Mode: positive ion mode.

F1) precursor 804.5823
- Intense: 746.602
- Moderate: 184.073 [C5H15NO4P+]
- Faint: 415.321 [C27H43O3+]; 417.335 [C27H45O3+]; 663.564; 389.304 [C25H41O3+]; 390.278; 388.259; 416.292
Assignment: Tentative composition C47H83NO7P+. This scan alone may not settle the call. Estimated probability 0.61. Retention time: 7.4 min.

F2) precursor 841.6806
- Intense: 806.649 [C48H89NO6P+ (loss of H2O + NH3)]; 824.661 [C48H91NO7P+ (loss of NH3)]
- Moderate: 644.596; 626.586
- Faint: 264.269 [C18H34N+]; 662.608 [C42H80NO4+ (loss of C6H14NO3P)]; 614.587 [C41H76NO2+]; 628.602
Assignment: A weak lead: PC O-40:4, C48H90NO7P, [M+NH4]+. Estimated probability 0.63. Retention time: 7.4 min.

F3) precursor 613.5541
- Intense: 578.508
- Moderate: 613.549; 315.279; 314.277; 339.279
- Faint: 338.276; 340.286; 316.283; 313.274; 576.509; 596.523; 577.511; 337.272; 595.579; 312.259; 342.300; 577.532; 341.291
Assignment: Tentative composition C36H73N2O5+. Retention time: 7.7 min.

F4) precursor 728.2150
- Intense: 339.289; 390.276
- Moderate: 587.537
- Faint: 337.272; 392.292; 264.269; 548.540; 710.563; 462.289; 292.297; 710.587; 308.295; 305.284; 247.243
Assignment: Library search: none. Ranked ion formulas (unconfirmed): C33H39NNaO16+, score 0.09. Retention time: 7.8 min.

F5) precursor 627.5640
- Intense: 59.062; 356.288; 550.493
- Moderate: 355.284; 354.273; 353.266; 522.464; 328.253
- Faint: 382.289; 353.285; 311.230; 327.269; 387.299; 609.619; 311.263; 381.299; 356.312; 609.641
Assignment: Tentative composition C40H76NaO3+. This ion alone may not settle the call. Retention time: 8.1 min.

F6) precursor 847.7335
- Intense: 662.614; 789.679 [C46H93O9+ (loss of C2H6N2)]; 668.650 [C46H84O2+•]
- Moderate: 830.700; 650.639; 184.073 [C9H12O4+•]
- Faint: 661.609 [C38H81N2O6+ (loss of C10H18O3)]; 789.608; 667.642 [C46H83O2+ (loss of C2H16N2O7)]; 685.652; 649.634; 666.645
Assignment: Tentative composition C48H99N2O9+. This ion alone may not settle the call. Estimated probability 0.55. Retention time: 8.2 min.

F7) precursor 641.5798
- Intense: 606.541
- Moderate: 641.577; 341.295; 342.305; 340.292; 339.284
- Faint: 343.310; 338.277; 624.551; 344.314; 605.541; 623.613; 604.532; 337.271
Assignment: The ion is C41H78NaO3+. This ion alone may not settle the call. Retention time: 8.2 min.

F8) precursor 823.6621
- Intense: 823.668 [C46H93N2NaO6P+ precursor]
- Moderate: 794.680; 632.627; 614.618 [C40H81NNaO+]; 764.589; 616.639
- Faint: 264.267; 602.620 [C39H81NNaO+]; 640.594; 282.279 [C18H36NO+]; 252.269 [C17H34N+]; 368.386; 266.289; 524.391; 444.327; 406.310; 603.524; 264.967
Assignment: Tentative composition C46H93N2NaO6P+. This scan alone may not settle the call. Estimated probability 0.70. Retention time: 8.4 min.

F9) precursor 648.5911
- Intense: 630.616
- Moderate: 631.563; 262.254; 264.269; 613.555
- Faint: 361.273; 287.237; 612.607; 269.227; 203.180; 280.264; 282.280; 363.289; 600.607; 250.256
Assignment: The ion is C41H78NO4+. Retention time: 8.6 min.

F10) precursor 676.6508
- Intense: 676.657 [C44H86NO3+ precursor]
- Moderate: 658.648 [C44H84NO2+ (loss of H2O)]; 264.269 [C18H34N+]
- Faint: 292.300 [C20H38N+]; 646.645; 280.299 [C19H38N+]; 252.268 [C17H34N+]; 282.279 [C18H36NO+]; 310.315; 641.589; 247.242; 674.489; 630.655; 320.323
Assignment: A weak lead: Cer 44:2;O2, C44H85NO3, [M+H]+. Estimated probability 0.95. Retention time: 8.7 min.

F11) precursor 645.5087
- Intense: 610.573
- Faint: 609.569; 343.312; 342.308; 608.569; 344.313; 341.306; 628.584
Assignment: Reads as inorganic or metal-containing ion. Estimated probability 0.80. Retention time: 8.9 min.

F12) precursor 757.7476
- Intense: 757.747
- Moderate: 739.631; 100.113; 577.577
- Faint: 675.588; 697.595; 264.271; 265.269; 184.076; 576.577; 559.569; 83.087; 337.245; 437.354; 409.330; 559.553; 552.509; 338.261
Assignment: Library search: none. No formula scored well. Low-mass fragments fit 100.113 C6H14N+, 83.087 C6H11+. Retention time: 9.4 min.

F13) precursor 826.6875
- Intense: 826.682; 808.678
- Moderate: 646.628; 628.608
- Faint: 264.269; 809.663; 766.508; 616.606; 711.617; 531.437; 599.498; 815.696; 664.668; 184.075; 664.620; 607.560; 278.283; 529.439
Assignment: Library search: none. No formula scored well. Neutral losses: H2O to 808.678, C6H12O6 to 646.628. Retention time: 9.4 min.

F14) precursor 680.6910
- Intense: 680.689 [C44H90NO3+ precursor]; 662.679 [C44H88NO2+ (loss of H2O)]
- Moderate: 663.449
- Faint: 645.614; 607.384; 396.421 [C26H54NO+]; 644.666; 337.274; 551.331; 495.266; 284.293; 312.330; 423.348; 383.319; 439.215; 266.284; 678.420; 663.555
Assignment: Ion C44H90NO3+, likely [M+H]+ of C44H89NO3; structure open. Estimated probability 0.88. Retention time: 9.5 min.

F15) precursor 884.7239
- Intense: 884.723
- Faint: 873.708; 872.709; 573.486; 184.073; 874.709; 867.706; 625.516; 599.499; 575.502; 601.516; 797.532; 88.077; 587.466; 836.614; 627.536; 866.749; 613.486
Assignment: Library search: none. No formula scored well. Neutral losses: NH3 to 867.706. Low-mass fragments fit 88.077 C4H10NO+. Retention time: 9.6 min.

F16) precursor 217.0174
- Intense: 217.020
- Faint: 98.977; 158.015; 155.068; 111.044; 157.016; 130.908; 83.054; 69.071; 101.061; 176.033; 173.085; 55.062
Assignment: Likely iron adduct ion: FeC10H11NO+. Estimated probability 0.55. Retention time: 9.7 min.

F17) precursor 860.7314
- Intense: 860.721
- Moderate: 601.517 [C39H69O4+]; 575.502 [C37H67O4+]; 603.532 [C39H71O4+]
- Faint: 675.624; 184.073 [C9H12O4+•]; 843.706 [C53H95O7+ (loss of NH3)]; 549.486 [C35H65O4+]; 561.452 [C35H61O5+]; 88.077 [C4H10NO+]; 573.486 [C37H65O4+]; 587.467 [C37H63O5+]; 825.691; 313.274; 563.468; 545.457; 577.516; 719.688
Assignment: Tentative composition C53H98NO7+. This ion alone may not settle the call. Estimated probability 0.69. Retention time: 9.7 min.

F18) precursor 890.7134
- Intense: 617.510 [C37H70NaO5+]; 873.744; 575.501; 591.496; 577.516 [C35H70NaO4+]
- Moderate: 603.531 [C37H72NaO4+]; 545.453 [C33H62NaO4+]; 855.740; 599.502; 593.511
- Faint: 589.482; 623.502; 573.484 [C35H66NaO4+]; 569.454; 619.529; 872.699; 601.515 [C37H70NaO4+]; 339.288
Assignment: Tentative composition C55H97NNaO6+. This ion alone may not settle the call. Estimated probability 0.53. Retention time: 9.7 min.

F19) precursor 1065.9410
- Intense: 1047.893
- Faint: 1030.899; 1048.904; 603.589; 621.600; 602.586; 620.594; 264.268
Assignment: Tentative composition C64H125N2O9+. This ion alone may not settle the call. Retention time: 9.9 min.

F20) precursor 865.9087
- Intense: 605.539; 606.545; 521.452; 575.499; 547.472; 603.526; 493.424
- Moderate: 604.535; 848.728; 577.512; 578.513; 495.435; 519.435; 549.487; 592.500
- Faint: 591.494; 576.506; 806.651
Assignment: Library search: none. No formula scored well. Retention time: 9.9 min.

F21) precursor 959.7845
- Intense: 959.792 [C61H103N2O6+ precursor]
- Moderate: 901.744 [C58H97N2O5+ (loss of C3H6O)]; 899.663
- Faint: 59.063; 872.701; 874.707 [C60H92NO3+ (loss of CH11NO3)]; 184.073; 900.672; 689.648 [C45H85O4+]; 900.735; 547.481; 874.743; 601.521
Assignment: Tentative composition C61H103N2O6+. This ion alone may not settle the call. Estimated probability 0.57. Retention time: 9.9 min.

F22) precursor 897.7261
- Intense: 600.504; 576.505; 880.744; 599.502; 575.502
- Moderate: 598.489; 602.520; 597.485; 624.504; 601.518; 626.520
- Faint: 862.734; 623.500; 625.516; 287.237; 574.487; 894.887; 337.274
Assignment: Tentative composition C55H102KO6+. This ion alone may not settle the call. Retention time: 10.2 min.

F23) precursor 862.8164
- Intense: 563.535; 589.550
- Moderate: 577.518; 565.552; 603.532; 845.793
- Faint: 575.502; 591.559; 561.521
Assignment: Tentative composition C55H106NO5+. The selected precursor is its M+2 isotope peak. Retention time: 11.0 min.

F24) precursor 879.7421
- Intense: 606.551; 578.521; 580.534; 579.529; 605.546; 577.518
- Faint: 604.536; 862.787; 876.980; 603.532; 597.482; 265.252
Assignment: The ion is C57H99O6+. This ion alone may not settle the call. Retention time: 11.0 min.

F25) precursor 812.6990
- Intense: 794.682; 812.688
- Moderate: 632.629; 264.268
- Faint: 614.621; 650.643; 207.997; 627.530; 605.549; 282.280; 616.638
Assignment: The ion is C48H94NO8+. Retention time: 11.9 min.

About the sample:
Organism or sample type: Mus musculus
Study design: Male mice of three strains (BKS, BL6, BTBR) with wild-type or db/+ or ob/+ genotypes were fed a control diet or a 54% lard high-fat diet for about 32 weeks. Lipidomics of sciatic nerve was used to find lipid changes linked to diet-induced peripheral neuropathy.
Time: 36 weeks of age
Treatment: high-fat diet (54% kcal lard)
Material: sciatic nerve
Strain: BL6 (C57BL/6J)
Method: QTOF positive mode
Genotype: wild type
Dataset: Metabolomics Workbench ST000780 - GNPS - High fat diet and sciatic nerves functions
